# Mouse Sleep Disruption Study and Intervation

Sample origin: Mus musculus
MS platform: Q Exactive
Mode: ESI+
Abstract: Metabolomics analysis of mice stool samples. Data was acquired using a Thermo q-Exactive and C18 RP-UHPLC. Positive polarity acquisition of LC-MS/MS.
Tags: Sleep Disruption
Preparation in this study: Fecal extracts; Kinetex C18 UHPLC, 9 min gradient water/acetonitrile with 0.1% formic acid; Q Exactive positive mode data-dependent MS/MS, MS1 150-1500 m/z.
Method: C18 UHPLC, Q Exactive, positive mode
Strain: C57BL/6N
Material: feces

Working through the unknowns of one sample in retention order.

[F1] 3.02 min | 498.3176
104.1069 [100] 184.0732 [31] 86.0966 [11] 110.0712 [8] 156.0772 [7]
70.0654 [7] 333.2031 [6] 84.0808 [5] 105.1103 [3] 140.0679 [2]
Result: Tentatively the lipid LPC 15:0;O (C23H48NO8P, [M+H]+). A better scan would help confirm this. Estimated probability 0.77.
Annotated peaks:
70.0654 = C4H8N+
84.0808 = C5H10N+
86.0966 = C5H12N+
104.1069 = C5H14NO+
156.0772 = C4H15NO3P+
184.0732 = C5H15NO4P+

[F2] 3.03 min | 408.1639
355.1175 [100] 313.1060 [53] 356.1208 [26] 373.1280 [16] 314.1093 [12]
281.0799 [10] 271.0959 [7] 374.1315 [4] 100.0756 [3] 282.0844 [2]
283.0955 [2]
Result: [M+NH4]+ of C20H22O8; best candidate, uncertain: COc1cc(CCC(=O)O)cc(-c2cc(CCC(=O)O)cc(OC)c2O)c1O. Likely class: Phenylpropanoic acids. Estimated probability 0.64.
Candidates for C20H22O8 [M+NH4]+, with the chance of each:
64% COc1cc(CCC(=O)O)cc(-c2cc(CCC(=O)O)cc(OC)c2O)c1O
36% something else
Annotated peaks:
271.0959 = C16H15O4+
281.0799 = C17H13O4+
313.1060 = C18H17O5+
355.1175 = C20H19O6+
373.1280 = C20H21O7+

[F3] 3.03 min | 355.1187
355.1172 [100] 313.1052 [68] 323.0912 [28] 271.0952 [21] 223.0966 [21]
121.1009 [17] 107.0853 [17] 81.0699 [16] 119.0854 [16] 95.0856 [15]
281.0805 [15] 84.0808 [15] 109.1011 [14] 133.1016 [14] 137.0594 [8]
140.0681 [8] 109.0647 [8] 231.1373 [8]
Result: Losses from the precursor: CH4O to 323.0912. Fragments with one fitting formula: 133.1016 C10H13+, 119.0854 C9H11+, 109.1011 C8H13+, 107.0853 C8H11+, 95.0856 C7H11+, 84.0808 C5H10N+, 81.0699 C6H9+. Commonly read as 84.0808 (lysine or pipecolate immonium), though other structures fit. Formula: undetermined. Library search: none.

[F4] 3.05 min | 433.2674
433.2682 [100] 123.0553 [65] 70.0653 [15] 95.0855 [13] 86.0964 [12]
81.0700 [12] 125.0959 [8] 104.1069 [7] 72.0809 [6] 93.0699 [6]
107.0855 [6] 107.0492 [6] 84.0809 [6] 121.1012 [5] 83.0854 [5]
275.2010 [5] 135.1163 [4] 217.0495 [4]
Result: Fragments with one fitting formula: 135.1163 C10H15+, 107.0855 C8H11+, 104.1069 C5H14NO+, 95.0855 C7H11+, 93.0699 C7H9+, 86.0964 C5H12N+, 84.0809 C5H10N+, 83.0854 C6H11+, 81.0700 C6H9+, 72.0809 C4H10N+, 70.0653 C4H8N+. Commonly read as 86.0964 (leucine or isoleucine immonium), 70.0653 (proline immonium), though other structures fit. Ranked ion formulas (unconfirmed): C24H37N2O5+ 0.14. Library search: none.

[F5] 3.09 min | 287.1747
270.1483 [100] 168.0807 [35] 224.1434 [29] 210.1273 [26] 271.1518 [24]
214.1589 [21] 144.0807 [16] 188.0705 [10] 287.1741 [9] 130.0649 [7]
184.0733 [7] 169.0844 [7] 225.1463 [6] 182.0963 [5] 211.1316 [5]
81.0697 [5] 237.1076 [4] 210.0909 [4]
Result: [M+H]+ of C17H22N2O2; best candidate, uncertain: CCCCCC1NC(C(=O)O)Cc2c1[nH]c1ccccc21. Estimated probability 0.69.
Candidates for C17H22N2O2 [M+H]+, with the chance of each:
69% CCCCCC1NC(C(=O)O)Cc2c1[nH]c1ccccc21
31% something else
Annotated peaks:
81.0697 = C6H9+
130.0649 = C9H8N+
144.0807 = C10H10N+
168.0807 = C12H10N+
182.0963 = C13H12N+
188.0705 = C11H10NO2+
210.1273 = C15H16N+
214.1589 = C15H20N+
224.1434 = C16H18N+
270.1483 = C17H20NO2+
287.1741 = C17H23N2O2+ (precursor)

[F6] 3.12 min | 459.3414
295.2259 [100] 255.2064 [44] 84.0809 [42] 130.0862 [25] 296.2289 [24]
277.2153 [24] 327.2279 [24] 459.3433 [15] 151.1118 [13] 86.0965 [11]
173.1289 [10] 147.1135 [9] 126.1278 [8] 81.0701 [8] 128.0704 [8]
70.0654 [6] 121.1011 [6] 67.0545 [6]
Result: Likely formula C24H46N2O6 ([M+H]+, ion C24H47N2O6+). Likely class: Carboxylic acids and derivatives. Estimated probability 0.73.
Annotated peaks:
67.0545 = C5H7+
70.0654 = C4H8N+
81.0701 = C6H9+
84.0809 = C5H10N+
86.0965 = C5H12N+
126.1278 = C8H16N+
128.0704 = C6H10NO2+
130.0862 = C6H12NO2+
147.1135 = C6H15N2O2+
151.1118 = C10H15O+
173.1289 = C8H17N2O2+
255.2064 = C14H27N2O2+
295.2259 = C18H31O3+
327.2279 = C17H31N2O4+
459.3433 = C24H47N2O6+ (precursor)

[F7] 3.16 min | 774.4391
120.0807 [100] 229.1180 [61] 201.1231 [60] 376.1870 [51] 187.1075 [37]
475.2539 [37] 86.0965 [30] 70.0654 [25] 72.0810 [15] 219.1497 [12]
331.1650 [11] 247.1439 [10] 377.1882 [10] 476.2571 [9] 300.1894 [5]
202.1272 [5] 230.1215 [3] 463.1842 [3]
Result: Ion formula probably C38H60N7O10+. Estimated probability 0.67.
Annotated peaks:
70.0654 = C4H8N+
72.0810 = C4H10N+
86.0965 = C5H12N+
120.0807 = C8H10N+
187.1075 = C8H15N2O3+
201.1231 = C9H17N2O3+
219.1497 = C13H19N2O+
247.1439 = C14H19N2O2+

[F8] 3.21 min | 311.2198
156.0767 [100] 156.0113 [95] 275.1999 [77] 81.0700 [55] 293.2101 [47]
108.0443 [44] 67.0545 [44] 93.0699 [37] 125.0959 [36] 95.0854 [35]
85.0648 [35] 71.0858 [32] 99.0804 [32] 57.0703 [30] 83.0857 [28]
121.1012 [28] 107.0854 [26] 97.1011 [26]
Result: Composition C18H31O4+; not identified further. Estimated probability 1.00.
Annotated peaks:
57.0703 = C4H9+
67.0545 = C5H7+
71.0858 = C5H11+
81.0700 = C6H9+
83.0857 = C6H11+
85.0648 = C5H9O+
93.0699 = C7H9+
95.0854 = C7H11+
97.1011 = C7H13+
99.0804 = C6H11O+
107.0854 = C8H11+
125.0959 = C8H13O+
275.1999 = C18H27O2+
293.2101 = C18H29O3+

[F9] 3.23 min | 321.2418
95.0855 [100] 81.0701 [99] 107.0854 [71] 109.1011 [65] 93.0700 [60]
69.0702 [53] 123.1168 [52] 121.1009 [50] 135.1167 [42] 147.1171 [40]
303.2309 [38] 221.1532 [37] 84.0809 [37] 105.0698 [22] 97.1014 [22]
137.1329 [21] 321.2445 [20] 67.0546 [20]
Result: Losses from the precursor: H2O to 303.2309. Fragments with one fitting formula: 147.1171 C11H15+, 137.1329 C10H17+, 135.1167 C10H15+, 123.1168 C9H15+, 109.1011 C8H13+, 107.0854 C8H11+, 105.0698 C8H9+, 97.1014 C7H13+, 95.0855 C7H11+, 93.0700 C7H9+, 84.0809 C5H10N+, 81.0701 C6H9+, 69.0702 C5H9+, 67.0546 C5H7+. Commonly read as 84.0809 (lysine or pipecolate immonium), though other structures fit. Formula: undetermined. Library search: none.

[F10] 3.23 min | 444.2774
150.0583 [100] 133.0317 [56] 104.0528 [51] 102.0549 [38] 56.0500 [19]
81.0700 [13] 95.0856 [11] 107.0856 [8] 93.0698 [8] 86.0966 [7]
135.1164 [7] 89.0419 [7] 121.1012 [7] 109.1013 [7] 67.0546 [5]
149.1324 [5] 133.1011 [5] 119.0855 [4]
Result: Ranked ion formulas (unconfirmed): C23H42NO5S+ 0.65. Under C23H42NO5S+: fragments: 150.0583 C5H12NO2S+, 149.1324 C11H17+, 135.1164 C10H15+, 133.1011 C10H13+, 133.0317 C5H9O2S+, 119.0855 C9H11+, 109.1013 C8H13+, 107.0856 C8H11+, 104.0528 C4H10NS+, 102.0549 C4H8NO2+, 95.0856 C7H11+, 93.0698 C7H9+, 89.0419 C4H9S+, 86.0966 C5H12N+, 81.0700 C6H9+, 67.0546 C5H7+, 56.0500 C3H6N+. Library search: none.

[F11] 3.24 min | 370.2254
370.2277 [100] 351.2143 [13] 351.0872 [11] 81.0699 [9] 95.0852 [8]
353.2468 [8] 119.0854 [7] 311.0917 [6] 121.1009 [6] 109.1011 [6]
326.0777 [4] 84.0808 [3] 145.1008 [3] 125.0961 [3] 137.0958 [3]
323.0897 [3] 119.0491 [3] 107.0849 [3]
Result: Fragments with one fitting formula: 145.1008 C11H13+, 119.0854 C9H11+, 109.1011 C8H13+, 107.0849 C8H11+, 95.0852 C7H11+, 84.0808 C5H10N+, 81.0699 C6H9+. Commonly read as 84.0808 (lysine or pipecolate immonium), though other structures fit. Formula: undetermined. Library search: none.

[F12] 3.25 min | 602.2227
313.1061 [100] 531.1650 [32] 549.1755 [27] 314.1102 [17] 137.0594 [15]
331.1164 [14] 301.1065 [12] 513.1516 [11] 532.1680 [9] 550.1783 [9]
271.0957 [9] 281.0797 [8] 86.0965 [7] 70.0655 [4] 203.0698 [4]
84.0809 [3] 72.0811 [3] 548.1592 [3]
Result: Ion formula probably C30H36NO12+. A better scan would help confirm this. Estimated probability 0.73.
Annotated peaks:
137.0594 = C8H9O2+
271.0957 = C16H15O4+
281.0797 = C17H13O4+
301.1065 = C17H17O5+
313.1061 = C18H17O5+
331.1164 = C18H19O6+
513.1516 = C30H25O8+
531.1650 = C30H27O9+
549.1755 = C30H29O10+

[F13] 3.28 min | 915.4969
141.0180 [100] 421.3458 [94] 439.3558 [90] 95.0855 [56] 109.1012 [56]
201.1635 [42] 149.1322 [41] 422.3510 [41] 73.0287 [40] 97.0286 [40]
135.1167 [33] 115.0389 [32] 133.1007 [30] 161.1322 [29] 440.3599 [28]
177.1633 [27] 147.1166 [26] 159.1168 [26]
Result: Fragments with one fitting formula: 161.1322 C12H17+, 159.1168 C12H15+, 149.1322 C11H17+, 147.1166 C11H15+, 135.1167 C10H15+, 133.1007 C10H13+, 115.0389 C5H7O3+, 109.1012 C8H13+, 95.0855 C7H11+, 73.0287 C3H5O2+. Formula: undetermined. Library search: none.

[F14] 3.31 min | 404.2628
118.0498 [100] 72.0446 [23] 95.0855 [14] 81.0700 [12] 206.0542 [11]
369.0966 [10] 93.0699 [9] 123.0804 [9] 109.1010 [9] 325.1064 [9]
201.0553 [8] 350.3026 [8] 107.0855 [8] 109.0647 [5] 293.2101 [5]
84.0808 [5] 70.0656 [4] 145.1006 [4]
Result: Ion formula probably C20H38NO7+. Estimated probability 0.53.
Annotated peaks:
70.0656 = C4H8N+
72.0446 = C3H6NO+
81.0700 = C6H9+
84.0808 = C5H10N+
93.0699 = C7H9+
95.0855 = C7H11+
107.0855 = C8H11+
109.0647 = C7H9O+
109.1010 = C8H13+
118.0498 = C4H8NO3+
123.0804 = C8H11O+
145.1006 = C11H13+
201.0553 = C12H9O3+
293.2101 = C18H29O3+

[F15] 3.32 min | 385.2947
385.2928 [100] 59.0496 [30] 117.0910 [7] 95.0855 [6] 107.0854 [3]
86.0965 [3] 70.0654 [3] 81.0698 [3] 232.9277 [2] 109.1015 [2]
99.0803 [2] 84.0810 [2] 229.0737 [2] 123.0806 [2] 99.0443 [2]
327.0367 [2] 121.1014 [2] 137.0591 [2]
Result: Ion formula probably C22H41O5+. A better scan would help confirm this. Estimated probability 0.71.
Annotated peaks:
59.0496 = C3H7O+
81.0698 = C6H9+
95.0855 = C7H11+
99.0443 = C5H7O2+
99.0803 = C6H11O+
107.0854 = C8H11+
109.1015 = C8H13+
117.0910 = C6H13O2+
123.0806 = C8H11O+
137.0591 = C8H9O2+
385.2928 = C22H41O5+ (precursor)
